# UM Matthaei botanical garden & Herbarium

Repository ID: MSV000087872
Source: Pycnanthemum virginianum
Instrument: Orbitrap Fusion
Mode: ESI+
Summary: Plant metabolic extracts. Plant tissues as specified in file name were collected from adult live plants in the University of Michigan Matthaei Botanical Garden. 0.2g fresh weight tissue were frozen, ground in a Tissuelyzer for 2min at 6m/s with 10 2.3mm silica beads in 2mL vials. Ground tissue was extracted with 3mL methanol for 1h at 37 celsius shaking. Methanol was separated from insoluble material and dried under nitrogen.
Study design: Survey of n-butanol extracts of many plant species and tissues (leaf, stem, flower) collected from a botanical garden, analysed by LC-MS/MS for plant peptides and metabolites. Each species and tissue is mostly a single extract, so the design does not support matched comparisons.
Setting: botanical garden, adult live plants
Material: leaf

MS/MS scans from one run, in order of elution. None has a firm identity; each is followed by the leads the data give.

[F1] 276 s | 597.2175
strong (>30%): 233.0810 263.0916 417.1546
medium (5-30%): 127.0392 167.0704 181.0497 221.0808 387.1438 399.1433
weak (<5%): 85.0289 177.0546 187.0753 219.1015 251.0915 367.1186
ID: Tentatively COc1cc(C(=O)C2COC(c3cc(OC)c(OC4OC(CO)C(O)C(O)C4O)c(OC)c3)C2CO)cc(OC)c1O or a related isomer (C28H36O14, [M+H]+). Class: Lignan glycosides.
Peaks:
m/z 127.0392 C6H7O3+
m/z 167.0704 C9H11O3+
m/z 181.0497 C9H9O4+
m/z 187.0753 C12H11O2+
m/z 219.1015 C13H15O3+
m/z 221.0808 C12H13O4+
m/z 233.0810 C13H13O4+
m/z 263.0916 C14H15O5+
m/z 387.1438 C21H23O7+
m/z 399.1433 C22H23O7+
m/z 417.1546 C22H25O8+

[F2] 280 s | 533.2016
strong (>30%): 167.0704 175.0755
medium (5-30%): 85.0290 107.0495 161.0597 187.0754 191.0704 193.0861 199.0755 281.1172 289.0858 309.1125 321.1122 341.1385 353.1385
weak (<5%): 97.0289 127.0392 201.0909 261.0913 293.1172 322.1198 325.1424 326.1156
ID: Tentatively COc1cc(C2Oc3c(OC)cc(C=CCO)cc3C2COC2OC(CO)C(O)C(O)C2O)cc(OC)c1O or a related isomer (C27H34O12, [M+H-H2O]+). Class: 2-arylbenzofuran flavonoids.
Peaks:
m/z 85.0290 C4H5O2+
m/z 107.0495 C7H7O+
m/z 161.0597 C10H9O2+
m/z 167.0704 C9H11O3+
m/z 175.0755 C11H11O2+
m/z 187.0754 C12H11O2+
m/z 191.0704 C11H11O3+
m/z 193.0861 C11H13O3+
m/z 199.0755 C13H11O2+
m/z 261.0913 C18H13O2+
m/z 281.1172 C18H17O3+
m/z 289.0858 C19H13O3+
m/z 293.1172 C19H17O3+
m/z 309.1125 C19H17O4+
m/z 321.1122 C20H17O4+
m/z 341.1385 C20H21O5+
m/z 353.1385 C21H21O5+

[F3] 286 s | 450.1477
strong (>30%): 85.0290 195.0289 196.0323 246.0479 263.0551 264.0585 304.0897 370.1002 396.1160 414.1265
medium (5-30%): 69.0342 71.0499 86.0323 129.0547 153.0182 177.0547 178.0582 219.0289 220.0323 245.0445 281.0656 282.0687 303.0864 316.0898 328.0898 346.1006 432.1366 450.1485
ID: Likely metal adduct ion.

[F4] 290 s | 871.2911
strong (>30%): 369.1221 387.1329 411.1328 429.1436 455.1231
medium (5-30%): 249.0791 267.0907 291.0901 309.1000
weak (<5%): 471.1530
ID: Ion formula probably C39H51O22+. A better scan would help confirm this. Some main peaks are unassigned, so the spectrum may be mixed.

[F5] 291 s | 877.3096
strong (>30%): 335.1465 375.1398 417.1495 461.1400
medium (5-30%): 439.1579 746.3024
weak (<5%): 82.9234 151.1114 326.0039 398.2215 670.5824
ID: Ion formula probably C42H53O20+. This ion alone may not settle the call.
Peaks:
m/z 151.1114 C10H15O+
m/z 375.1398 C27H19O2+
m/z 417.1495 C29H21O3+
m/z 461.1400 C30H21O5+

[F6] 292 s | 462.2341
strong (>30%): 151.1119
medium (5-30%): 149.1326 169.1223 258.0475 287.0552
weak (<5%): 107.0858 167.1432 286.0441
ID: Ion formula probably C21H36NO10+.
Peaks:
m/z 149.1326 C11H17+
m/z 151.1119 C10H15O+
m/z 169.1223 C10H17O2+
m/z 258.0475 C6H12NO10+

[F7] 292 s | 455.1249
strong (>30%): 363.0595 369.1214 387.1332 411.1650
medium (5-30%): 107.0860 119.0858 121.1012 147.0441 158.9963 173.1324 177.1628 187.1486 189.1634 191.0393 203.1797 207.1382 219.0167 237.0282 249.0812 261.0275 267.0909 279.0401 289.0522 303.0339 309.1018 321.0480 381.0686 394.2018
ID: Small ions: 173.1324 C13H17+, 121.1012 C9H13+, 119.0858 C9H11+, 107.0860 C8H11+. Formula: undetermined. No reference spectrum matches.

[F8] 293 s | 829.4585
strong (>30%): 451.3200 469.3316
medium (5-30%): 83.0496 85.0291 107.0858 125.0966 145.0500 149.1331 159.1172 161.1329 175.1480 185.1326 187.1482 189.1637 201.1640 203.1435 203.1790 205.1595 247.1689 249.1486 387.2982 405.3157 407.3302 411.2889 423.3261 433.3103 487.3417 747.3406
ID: Tentatively CC1(C)CCC2(C(=O)OC3OC(CO)C(O)C(O)C3O)CCC3(C)C(=CCC4C5(C)CC(O)C(OC6OC(CO)C(O)C(O)C6O)C(C)(CO)C5CCC43C)C2C1O or a related isomer (C42H68O16, [M+H]+).
Peaks:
m/z 83.0496 C5H7O+
m/z 85.0291 C4H5O2+
m/z 107.0858 C8H11+
m/z 125.0966 C8H13O+
m/z 145.0500 C6H9O4+
m/z 149.1331 C11H17+
m/z 159.1172 C12H15+
m/z 161.1329 C12H17+
m/z 175.1480 C13H19+
m/z 185.1326 C14H17+
m/z 187.1482 C14H19+
m/z 189.1637 C14H21+
m/z 201.1640 C15H21+
m/z 203.1435 C14H19O+
m/z 203.1790 C15H23+
m/z 205.1595 C14H21O+
m/z 247.1689 C16H23O2+
m/z 249.1486 C15H21O3+
m/z 405.3157 C29H41O+
m/z 407.3302 C29H43O+
m/z 411.2889 C27H39O3+
m/z 423.3261 C29H43O2+
m/z 433.3103 C30H41O2+
m/z 451.3200 C30H43O3+
m/z 469.3316 C30H45O4+
m/z 487.3417 C30H47O5+

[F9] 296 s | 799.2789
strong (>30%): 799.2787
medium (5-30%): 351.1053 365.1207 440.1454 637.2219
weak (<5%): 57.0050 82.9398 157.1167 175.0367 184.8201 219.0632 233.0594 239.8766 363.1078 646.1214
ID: Ion C38H48NaO17+, likely [M+Na]+ of C38H48O17; structure open. Class: Lignan glycosides.
Peaks:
m/z 175.0367 C8H8NaO3+
m/z 219.0632 C10H12NaO4+
m/z 233.0594 C16H9O2+
m/z 351.1053 C15H20NaO8+
m/z 365.1207 C16H22NaO8+
m/z 799.2787 C38H48NaO17+ (precursor)
Possible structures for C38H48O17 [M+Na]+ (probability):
COc1cc(C(O)C(CO)Oc2c(OC)cc(C3OCC4C(c5cc(OC)c(O)c(OC)c5)OCC34)cc2OC)ccc1OC1OC(CO)C(O)C(O)C1O (in silico) 0.13
COc1cc(C(O)C(CO)Oc2c(OC)cc(C3OC(c4cc(OC)c(O)c(OC)c4)C4COCC34)cc2OC)ccc1OC1OC(CO)C(O)C(O)C1O 0.05
not listed 0.82

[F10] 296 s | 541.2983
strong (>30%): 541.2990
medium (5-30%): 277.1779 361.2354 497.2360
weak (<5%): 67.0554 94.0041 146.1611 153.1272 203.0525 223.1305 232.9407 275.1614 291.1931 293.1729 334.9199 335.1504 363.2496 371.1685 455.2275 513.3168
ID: Ion C26H46NaO10+, likely [M+Na]+ of C26H46O10; structure open. A better scan would help confirm this.
Peaks:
m/z 153.1272 C10H17O+
m/z 203.0525 C6H12NaO6+
m/z 223.1305 C11H20NaO3+
m/z 275.1614 C15H24NaO3+
m/z 277.1779 C15H26NaO3+
m/z 291.1931 C16H28NaO3+
m/z 293.1729 C15H26NaO4+
m/z 361.2354 C20H34NaO4+
m/z 363.2496 C20H36NaO4+
m/z 371.1685 C16H28NaO8+
m/z 497.2360 C23H38NaO10+ (C3H8 lost)
m/z 541.2990 C26H46NaO10+ (precursor)

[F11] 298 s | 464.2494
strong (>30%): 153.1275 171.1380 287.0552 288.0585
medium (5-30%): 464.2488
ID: Ion C21H38NO10+, likely [M+NH4]+ of C21H34O10; structure open. Class: Prenol lipids. A better scan would help confirm this.
Peaks:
m/z 153.1275 C10H17O+
m/z 171.1380 C10H19O2+
m/z 464.2488 C21H38NO10+ (precursor)

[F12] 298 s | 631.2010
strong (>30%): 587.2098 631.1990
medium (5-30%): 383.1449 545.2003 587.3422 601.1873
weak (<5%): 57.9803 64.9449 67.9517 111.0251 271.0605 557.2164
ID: Ion formula probably C29H36NaO14+. A better scan would help confirm this.
Peaks:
m/z 271.0605 C15H11O5+
m/z 545.2003 C26H34NaO11+ (C3H2O3 lost)
m/z 587.2098 C28H36NaO12+ (CO2 lost)
m/z 631.1990 C29H36NaO14+ (precursor)

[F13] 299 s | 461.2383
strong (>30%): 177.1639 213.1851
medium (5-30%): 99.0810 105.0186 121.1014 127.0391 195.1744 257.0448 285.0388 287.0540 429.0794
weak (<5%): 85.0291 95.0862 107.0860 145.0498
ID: Ion C22H37O10+, likely [M+H]+ of C22H36O10; structure open.
Peaks:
m/z 85.0291 C4H5O2+
m/z 95.0862 C7H11+
m/z 99.0810 C6H11O+
m/z 105.0186 C3H5O4+
m/z 121.1014 C9H13+
m/z 127.0391 C6H7O3+
m/z 177.1639 C13H21+
m/z 195.1744 C13H23O+
m/z 213.1851 C13H25O2+

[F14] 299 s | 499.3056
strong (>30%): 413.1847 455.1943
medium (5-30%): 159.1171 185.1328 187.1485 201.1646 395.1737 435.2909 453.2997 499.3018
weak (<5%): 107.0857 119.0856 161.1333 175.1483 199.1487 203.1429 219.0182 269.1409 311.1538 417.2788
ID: Ion formula probably C30H43O6+. Some main peaks are unassigned, so the spectrum may be mixed.

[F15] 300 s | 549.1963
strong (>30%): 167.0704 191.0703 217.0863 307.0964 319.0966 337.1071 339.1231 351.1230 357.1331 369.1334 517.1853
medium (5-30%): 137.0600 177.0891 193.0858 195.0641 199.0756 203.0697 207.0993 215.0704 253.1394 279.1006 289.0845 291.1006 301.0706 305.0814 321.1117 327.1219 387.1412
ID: Tentatively COc1cc(C2Oc3c(OC)cc(C=CC=O)cc3C2COC2OC(CO)C(O)C(O)C2O)cc(OC)c1O or a related isomer (C27H32O12, [M+H]+). Class: 2-arylbenzofuran flavonoids.
Peaks:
m/z 137.0600 C8H9O2+
m/z 167.0704 C9H11O3+
m/z 191.0703 C11H11O3+
m/z 193.0858 C11H13O3+
m/z 199.0756 C13H11O2+
m/z 215.0704 C13H11O3+
m/z 217.0863 C13H13O3+
m/z 301.0706 C16H13O6+
m/z 307.0964 C19H15O4+
m/z 321.1117 C20H17O4+
m/z 327.1219 C19H19O5+
m/z 337.1071 C20H17O5+
m/z 339.1231 C20H19O5+
m/z 351.1230 C21H19O5+
m/z 357.1331 C20H21O6+
m/z 369.1334 C21H21O6+
Possible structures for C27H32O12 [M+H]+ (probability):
COc1cc(C2Oc3c(OC)cc(C=CC=O)cc3C2COC2OC(CO)C(O)C(O)C2O)cc(OC)c1O 0.27
not listed 0.73

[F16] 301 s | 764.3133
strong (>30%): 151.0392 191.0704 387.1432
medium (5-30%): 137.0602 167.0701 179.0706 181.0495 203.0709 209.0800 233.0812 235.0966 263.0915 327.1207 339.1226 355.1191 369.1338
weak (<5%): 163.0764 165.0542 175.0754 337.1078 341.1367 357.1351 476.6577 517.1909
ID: Tentatively COc1cc(C2OC(c3cc(OC)c(OC(CO)C(O)c4ccc(OC5OC(CO)C(O)C(O)C5O)c(OC)c4)c(OC)c3)C3COCC23)ccc1O or a related isomer (C37H46O16, [M+NH4]+). Class: Lignan glycosides.
Peaks:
m/z 137.0602 C8H9O2+
m/z 151.0392 C8H7O3+
m/z 165.0542 C9H9O3+
m/z 167.0701 C9H11O3+
m/z 175.0754 C11H11O2+
m/z 179.0706 C10H11O3+
m/z 181.0495 C9H9O4+
m/z 191.0704 C11H11O3+
m/z 203.0709 C12H11O3+
m/z 233.0812 C13H13O4+
m/z 235.0966 C13H15O4+
m/z 263.0915 C14H15O5+
m/z 339.1226 C20H19O5+
m/z 355.1191 C20H19O6+
m/z 369.1338 C21H21O6+
m/z 387.1432 C21H23O7+

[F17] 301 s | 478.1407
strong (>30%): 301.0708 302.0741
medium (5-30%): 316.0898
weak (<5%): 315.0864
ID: Ion formula probably C23H25O11+. The selected precursor is its M+1 isotope peak.

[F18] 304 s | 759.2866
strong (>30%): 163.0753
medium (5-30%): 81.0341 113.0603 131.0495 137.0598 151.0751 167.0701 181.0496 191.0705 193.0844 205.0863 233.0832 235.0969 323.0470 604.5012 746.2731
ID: Small ions: 113.0603 C6H9O2+, 81.0341 C5H5O+. Formula candidates: C42H44N2NaO10+ (score 0.27, explains 91%). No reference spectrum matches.

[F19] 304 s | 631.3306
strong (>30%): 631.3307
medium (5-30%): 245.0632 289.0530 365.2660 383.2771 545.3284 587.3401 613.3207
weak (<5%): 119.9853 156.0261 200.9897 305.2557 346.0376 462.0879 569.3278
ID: Ion C29H52NaO13+, likely [M+Na]+ of C29H52O13; structure open.
Peaks:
m/z 245.0632 C8H14NaO7+
m/z 289.0530 C9H14NaO9+
m/z 365.2660 C20H38NaO4+
m/z 383.2771 C20H40NaO5+
m/z 545.3284 C26H50NaO10+ (C3H2O3 lost)
m/z 587.3401 C28H52NaO11+ (CO2 lost)
m/z 613.3207 C29H50NaO12+ (H2O lost)
m/z 631.3307 C29H52NaO13+ (precursor)
